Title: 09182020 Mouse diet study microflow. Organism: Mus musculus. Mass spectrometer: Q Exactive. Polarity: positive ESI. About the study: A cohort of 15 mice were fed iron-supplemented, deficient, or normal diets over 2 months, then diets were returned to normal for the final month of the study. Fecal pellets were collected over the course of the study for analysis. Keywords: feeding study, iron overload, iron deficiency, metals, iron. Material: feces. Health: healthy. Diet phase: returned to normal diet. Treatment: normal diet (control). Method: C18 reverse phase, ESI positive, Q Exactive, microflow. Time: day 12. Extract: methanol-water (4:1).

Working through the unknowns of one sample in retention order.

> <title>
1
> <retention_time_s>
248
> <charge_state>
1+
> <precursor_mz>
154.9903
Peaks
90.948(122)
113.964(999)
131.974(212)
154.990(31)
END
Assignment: Probably not a sample metabolite as such: iron adduct ion, FeC4H7N2O+. This scan alone may not settle the call.

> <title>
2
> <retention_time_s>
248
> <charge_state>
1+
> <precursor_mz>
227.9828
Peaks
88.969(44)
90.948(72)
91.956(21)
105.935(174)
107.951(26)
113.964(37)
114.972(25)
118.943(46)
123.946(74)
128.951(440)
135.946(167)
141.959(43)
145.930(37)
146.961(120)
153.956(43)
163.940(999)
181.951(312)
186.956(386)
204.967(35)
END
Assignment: Reads as inorganic or metal-containing ion.

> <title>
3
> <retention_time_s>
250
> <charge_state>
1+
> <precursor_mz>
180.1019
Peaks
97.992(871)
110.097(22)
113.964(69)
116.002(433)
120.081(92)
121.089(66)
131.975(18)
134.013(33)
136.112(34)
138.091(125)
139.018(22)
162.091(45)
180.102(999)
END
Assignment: Ion formula probably C10H14NO2+. Much of the strong signal is not assigned to this ion.

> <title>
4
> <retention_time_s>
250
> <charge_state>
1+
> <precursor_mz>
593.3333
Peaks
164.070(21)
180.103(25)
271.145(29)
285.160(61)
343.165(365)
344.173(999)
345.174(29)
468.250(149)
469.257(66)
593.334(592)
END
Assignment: C33H45N4O6+; most likely C33H44N4O6 as [M+H]+. No structure assigned. Likely class: Tetrapyrroles and derivatives.
Assigned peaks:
- 593.334 C33H45N4O6+ (precursor)
- 468.250 C26H34N3O5+
- 344.173 C19H24N2O4+•
- 343.165 C19H23N2O4+
- 285.160 C17H21N2O2+
Possible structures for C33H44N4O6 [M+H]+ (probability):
- CCC1=C(C)C(Cc2[nH]c(C=C3N=C(CC4NC(=O)C(C)C4CC)C(C)=C3CCC(=O)O)c(CCC(=O)O)c2C)NC1=O (in silico): 0.16
- not listed: 0.84

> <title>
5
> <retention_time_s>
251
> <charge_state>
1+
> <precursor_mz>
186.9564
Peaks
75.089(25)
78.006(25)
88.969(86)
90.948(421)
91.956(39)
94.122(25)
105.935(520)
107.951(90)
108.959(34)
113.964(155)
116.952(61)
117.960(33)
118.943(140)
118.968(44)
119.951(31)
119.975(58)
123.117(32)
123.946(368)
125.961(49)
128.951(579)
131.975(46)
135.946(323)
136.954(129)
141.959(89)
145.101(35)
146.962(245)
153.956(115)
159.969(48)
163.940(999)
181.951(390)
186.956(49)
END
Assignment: Reads as inorganic or metal-containing ion.

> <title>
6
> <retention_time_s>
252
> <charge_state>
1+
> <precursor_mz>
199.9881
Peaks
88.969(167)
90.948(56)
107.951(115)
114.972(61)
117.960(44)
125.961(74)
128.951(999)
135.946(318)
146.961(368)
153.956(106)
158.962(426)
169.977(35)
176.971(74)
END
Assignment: Reads as inorganic or metal-containing ion.

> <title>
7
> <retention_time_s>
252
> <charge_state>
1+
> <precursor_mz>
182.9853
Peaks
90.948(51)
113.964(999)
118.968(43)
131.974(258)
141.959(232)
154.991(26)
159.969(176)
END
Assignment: Reads as inorganic or metal-containing ion.

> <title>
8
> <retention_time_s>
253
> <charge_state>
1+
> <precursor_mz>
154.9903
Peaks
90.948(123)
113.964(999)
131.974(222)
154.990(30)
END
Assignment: Reads as inorganic or metal-containing ion.

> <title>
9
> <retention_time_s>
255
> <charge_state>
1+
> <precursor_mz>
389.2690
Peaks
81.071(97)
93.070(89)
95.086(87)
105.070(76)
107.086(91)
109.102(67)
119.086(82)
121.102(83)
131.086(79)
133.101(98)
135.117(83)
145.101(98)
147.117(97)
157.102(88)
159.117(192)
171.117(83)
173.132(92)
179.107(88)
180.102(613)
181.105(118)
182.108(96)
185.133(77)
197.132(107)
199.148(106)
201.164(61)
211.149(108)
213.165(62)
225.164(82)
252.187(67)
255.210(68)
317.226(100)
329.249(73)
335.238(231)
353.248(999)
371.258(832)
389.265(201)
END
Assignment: Likely CC(CCC(=O)O)C1CCC2C3C(O)C(O)C4CC(O)CCC4(C)C3CC(O)C12C or a close isomer (C24H40O6, [M+H-2H2O]+).
Assigned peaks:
- 371.258 C24H35O3+
- 353.248 C24H33O2+
- 335.238 C24H31O+
- 329.249 C22H33O2+
- 317.226 C24H29+
- 255.210 C19H27+
- 225.164 C17H21+
- 213.165 C16H21+
- 211.149 C16H19+
- 201.164 C15H21+
- 199.148 C15H19+
- 197.132 C15H17+
- 185.133 C14H17+
- 179.107 C11H15O2+
- 173.132 C13H17+
- 171.117 C13H15+
- 159.117 C12H15+
- 157.102 C12H13+
- 147.117 C11H15+
- 145.101 C11H13+
- 135.117 C10H15+
- 133.101 C10H13+
- 131.086 C10H11+
- 121.102 C9H13+
- 119.086 C9H11+
- 109.102 C8H13+
- 107.086 C8H11+
- 105.070 C8H9+
- 95.086 C7H11+
- 93.070 C7H9+
- 81.071 C6H9+
Possible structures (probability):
- 3beta,7alpha,12alpha-Trihydroxychol-5-en-24-oic Acid, CC(CCC(=O)O)C1CCC2C3C(O)C=C4CC(O)CCC4(C)C3CC(O)C12C as [M+H-H2O]+: 0.11
- CC(CCC(=O)O)C1CCC2C3C(O)C(O)C4CC(O)CCC4(C)C3CC(O)C12C as [M+H-2H2O]+: 0.05
- CC(CCC(=O)O)C1CCC2C3C(=O)C(O)C4CC(O)CCC4(C)C3CCC12C as [M+H-H2O]+: 0.04
- not listed: 0.80

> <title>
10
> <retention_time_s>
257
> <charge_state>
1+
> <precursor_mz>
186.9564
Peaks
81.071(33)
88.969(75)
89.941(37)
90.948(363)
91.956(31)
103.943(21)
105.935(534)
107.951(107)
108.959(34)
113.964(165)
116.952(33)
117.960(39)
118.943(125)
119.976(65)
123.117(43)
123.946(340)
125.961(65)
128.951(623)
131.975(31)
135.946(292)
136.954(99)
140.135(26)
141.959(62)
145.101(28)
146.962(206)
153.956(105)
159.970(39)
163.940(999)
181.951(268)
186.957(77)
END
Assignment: Reads as inorganic or metal-containing ion.

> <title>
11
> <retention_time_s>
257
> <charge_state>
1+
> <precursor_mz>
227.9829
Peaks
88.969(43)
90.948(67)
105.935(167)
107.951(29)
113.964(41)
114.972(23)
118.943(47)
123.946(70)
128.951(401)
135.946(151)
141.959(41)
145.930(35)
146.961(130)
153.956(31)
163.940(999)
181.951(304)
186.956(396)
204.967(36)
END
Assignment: Reads as inorganic or metal-containing ion.

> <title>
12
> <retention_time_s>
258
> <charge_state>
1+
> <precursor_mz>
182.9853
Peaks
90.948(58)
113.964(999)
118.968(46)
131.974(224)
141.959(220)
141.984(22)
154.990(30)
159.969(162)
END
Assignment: Reads as inorganic or metal-containing ion.

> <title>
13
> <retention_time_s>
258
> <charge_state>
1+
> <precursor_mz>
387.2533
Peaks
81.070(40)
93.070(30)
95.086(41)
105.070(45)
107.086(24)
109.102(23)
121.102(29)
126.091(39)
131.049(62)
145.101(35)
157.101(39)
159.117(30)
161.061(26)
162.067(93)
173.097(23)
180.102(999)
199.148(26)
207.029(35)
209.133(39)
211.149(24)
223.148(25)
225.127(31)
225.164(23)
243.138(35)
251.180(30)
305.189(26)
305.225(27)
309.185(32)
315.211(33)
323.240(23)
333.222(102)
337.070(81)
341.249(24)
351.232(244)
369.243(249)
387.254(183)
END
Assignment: The ion is C24H35O4+. This scan alone may not settle the call. Much of the strong signal is not assigned to this ion.

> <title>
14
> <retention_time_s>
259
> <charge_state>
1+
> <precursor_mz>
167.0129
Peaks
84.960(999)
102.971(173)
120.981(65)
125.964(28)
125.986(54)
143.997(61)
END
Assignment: Reads as inorganic or metal-containing ion.

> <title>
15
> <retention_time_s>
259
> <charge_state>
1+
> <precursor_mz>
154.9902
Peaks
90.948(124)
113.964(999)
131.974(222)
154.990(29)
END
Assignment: Reads as inorganic or metal-containing ion.

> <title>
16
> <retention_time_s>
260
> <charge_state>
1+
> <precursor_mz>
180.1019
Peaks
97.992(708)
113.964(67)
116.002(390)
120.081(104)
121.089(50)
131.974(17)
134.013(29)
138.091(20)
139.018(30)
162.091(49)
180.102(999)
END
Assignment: Ion formula probably C10H14NO2+.
